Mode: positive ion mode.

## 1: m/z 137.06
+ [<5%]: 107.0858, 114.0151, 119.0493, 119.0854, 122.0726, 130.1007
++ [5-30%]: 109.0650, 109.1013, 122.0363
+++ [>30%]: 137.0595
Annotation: Low-mass fragments fit 109.0650 C7H9O+. No confident formula. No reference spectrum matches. RT 1.0 min.

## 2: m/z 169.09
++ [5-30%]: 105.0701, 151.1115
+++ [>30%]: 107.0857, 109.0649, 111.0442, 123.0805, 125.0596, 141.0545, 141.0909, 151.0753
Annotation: No confident formula. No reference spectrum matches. RT 1.1 min.

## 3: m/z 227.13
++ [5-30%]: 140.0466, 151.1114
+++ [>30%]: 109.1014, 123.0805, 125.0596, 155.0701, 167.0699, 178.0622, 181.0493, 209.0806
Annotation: Low-mass fragments fit 109.1014 C8H13+. No confident formula. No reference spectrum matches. RT 1.1 min.

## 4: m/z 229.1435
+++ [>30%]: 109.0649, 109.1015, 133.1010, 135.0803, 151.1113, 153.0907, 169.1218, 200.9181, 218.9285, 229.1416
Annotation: Low-mass fragments fit 109.1015 C8H13+, 109.0649 C7H9O+. No confident formula. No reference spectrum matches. RT 1.1 min.

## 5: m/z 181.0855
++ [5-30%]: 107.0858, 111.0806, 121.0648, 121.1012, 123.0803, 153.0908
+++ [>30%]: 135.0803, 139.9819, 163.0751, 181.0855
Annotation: Low-mass fragments fit 135.0803 C9H11O+, 123.0803 C8H11O+, 121.0648 C8H9O+, 111.0806 C7H11O+, 107.0858 C8H11+. No confident formula. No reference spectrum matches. RT 1.1 min.

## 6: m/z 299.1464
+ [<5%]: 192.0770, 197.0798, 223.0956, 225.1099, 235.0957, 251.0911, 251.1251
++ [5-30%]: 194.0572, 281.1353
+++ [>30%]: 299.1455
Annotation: No confident formula. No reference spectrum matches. RT 1.0 min.

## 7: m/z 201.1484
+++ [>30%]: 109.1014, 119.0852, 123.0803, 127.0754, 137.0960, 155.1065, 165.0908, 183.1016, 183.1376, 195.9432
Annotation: Low-mass fragments fit 155.1065 C9H15O2+, 127.0754 C7H11O2+, 109.1014 C8H13+. No confident formula. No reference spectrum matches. RT 1.0 min.

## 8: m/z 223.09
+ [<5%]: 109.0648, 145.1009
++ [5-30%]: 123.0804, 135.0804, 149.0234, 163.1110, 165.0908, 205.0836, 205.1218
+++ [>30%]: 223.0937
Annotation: Low-mass fragments fit 145.1009 C11H13+, 135.0804 C9H11O+, 123.0804 C8H11O+, 109.0648 C7H9O+. No confident formula. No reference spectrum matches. RT 1.1 min.

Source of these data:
Organisms in the study include: Homo sapiens, Felis catus
Acquired on: qExactive
Method: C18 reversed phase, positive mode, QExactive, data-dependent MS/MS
Extract: 70% methanol swab extract
Study: Fermentation Festival Samples GNPS
Keywords: Fermentation
